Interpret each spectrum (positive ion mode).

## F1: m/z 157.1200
main peaks, 10-100% at m/z 69.0704 [C5H9+ (loss of C4H8O2)] 81.0704 [C6H9+ (loss of C3H8O2)] 93.0700 [C7H9+ (loss of C2H8O2)] 97.0651 [C6H9O+ (loss of C3H8O)] 97.1013 [C7H13+ (loss of C2H4O2)] 111.0807 [C7H11O+ (loss of C2H6O)] 111.9684 121.1014 [C9H13+ (loss of 2 H2O)] 139.0752 139.1111 [C9H15O+ (loss of H2O)].
The ion is C9H17O2+. It comes off at 5.2 min.

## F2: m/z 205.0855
main peaks, 10-100% at m/z 57.0707 [C4H9+] 87.0445 [C4H7O2+] 113.9636 149.0230 [C8H5O3+ (loss of C4H8)] 163.9396.
other peaks, 0-10% at m/z 132.9582 135.9453 141.9584 150.0267 181.9509.
Tentatively Monobutyl phthalate, CCCCOC(=O)c1ccccc1C(=O)O or a related isomer (C12H14O4, [M+H-H2O]+). Class: Benzene and substituted derivatives. It comes off at 5.3 min.
Chance of each structure for C12H14O4 [M+H-H2O]+: Monobutyl phthalate, CCCCOC(=O)c1ccccc1C(=O)O, p=0.30; none of these, p=0.70

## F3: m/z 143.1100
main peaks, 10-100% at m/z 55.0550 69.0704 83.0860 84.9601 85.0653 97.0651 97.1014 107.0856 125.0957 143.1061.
No annotation. It comes off at 5.2 min.

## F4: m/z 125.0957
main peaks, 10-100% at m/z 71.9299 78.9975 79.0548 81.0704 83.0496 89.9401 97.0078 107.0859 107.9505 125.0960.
The ion is C8H13O+. A better scan would help confirm this. Much of the strong signal is not assigned to this ion. It comes off at 5.2 min.

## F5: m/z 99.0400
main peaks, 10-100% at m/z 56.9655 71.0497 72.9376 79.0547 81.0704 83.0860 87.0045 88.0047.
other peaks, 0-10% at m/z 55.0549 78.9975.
No confident match or formula. It comes off at 5.2 min.

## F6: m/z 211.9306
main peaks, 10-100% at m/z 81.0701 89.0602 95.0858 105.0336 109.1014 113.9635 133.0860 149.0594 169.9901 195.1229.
No confident match or formula. It comes off at 5.3 min.

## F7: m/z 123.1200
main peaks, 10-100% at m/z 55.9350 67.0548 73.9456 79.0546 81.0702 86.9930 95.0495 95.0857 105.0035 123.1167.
No annotation. It comes off at 5.3 min.

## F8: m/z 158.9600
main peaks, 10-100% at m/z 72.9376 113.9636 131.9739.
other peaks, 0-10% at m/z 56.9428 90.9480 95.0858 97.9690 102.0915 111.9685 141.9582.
Likely inorganic or metal-containing ion. It comes off at 5.2 min.

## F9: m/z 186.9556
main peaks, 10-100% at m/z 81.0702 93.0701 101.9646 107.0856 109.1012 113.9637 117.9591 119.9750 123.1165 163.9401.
Likely inorganic or metal-containing ion. It comes off at 5.3 min.

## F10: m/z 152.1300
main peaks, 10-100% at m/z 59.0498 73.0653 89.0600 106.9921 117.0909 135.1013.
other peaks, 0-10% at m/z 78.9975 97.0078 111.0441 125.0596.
No annotation. It comes off at 5.3 min.

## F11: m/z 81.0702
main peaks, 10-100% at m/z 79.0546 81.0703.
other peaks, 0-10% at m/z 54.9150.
The ion is C6H9+. A better scan would help confirm this. It comes off at 5.3 min.

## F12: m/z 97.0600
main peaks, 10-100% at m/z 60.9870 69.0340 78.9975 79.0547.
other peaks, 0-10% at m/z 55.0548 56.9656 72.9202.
Unassigned. It comes off at 5.3 min.

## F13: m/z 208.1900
main peaks, 10-100% at m/z 59.0498 [C3H7O+] 73.0653 [C4H9O+] 74.0684.
other peaks, 0-10% at m/z 74.0967 95.0856 [C7H11+] 113.9332 122.9747 144.9591 166.9555 190.9980.
Likely formula C10H22O3 ([M+NH4]+, ion C10H26NO3+). It comes off at 5.3 min.

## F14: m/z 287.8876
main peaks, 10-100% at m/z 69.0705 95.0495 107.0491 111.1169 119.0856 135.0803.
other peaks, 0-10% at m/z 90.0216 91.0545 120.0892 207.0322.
Low-mass fragments fit 69.0705 C5H9+. It comes off at 5.2 min.

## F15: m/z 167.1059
main peaks, 10-100% at m/z 81.0705 [C6H9+ (loss of C4H6O2)] 93.0702 [C7H9+ (loss of C3H6O2)] 95.0858 [C7H11+ (loss of C3H4O2)] 107.0857 [C8H11+ (loss of C2H4O2)] 109.0649 [C7H9O+ (loss of C3H6O)] 109.1012 [C8H13+ (loss of C2H2O2)] 123.0802 [C8H11O+ (loss of C2H4O)] 123.1168 [C9H15+ (loss of CO2)] 133.1008 151.1116.
Likely formula C10H14O2 ([M+H]+, ion C10H15O2+). It comes off at 5.2 min.
Chance of each structure for C10H14O2 [M+H]+: Nepetalactone, CC1=COC(=O)C2C(C)CCC12, p=0.07; Wine lactone, CC1=CC2OC(=O)C(C)C2CC1, p=0.04; none of these, p=0.89

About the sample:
Organisms in the study include: Bacteria, Fungi
MS platform: Q Exactive Plus
Sample: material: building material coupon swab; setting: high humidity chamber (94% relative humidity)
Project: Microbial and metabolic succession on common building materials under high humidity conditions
